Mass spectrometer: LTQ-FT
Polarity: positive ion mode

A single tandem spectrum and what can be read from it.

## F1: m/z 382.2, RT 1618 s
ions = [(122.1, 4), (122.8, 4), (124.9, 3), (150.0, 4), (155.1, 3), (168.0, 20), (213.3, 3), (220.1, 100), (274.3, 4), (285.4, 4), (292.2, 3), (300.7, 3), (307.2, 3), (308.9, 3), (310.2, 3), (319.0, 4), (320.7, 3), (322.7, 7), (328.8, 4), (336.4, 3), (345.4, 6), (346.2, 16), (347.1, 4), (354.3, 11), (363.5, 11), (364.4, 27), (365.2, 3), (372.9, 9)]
Tentative composition C15H28NO10+. This spectrum alone may not be enough to confirm it.
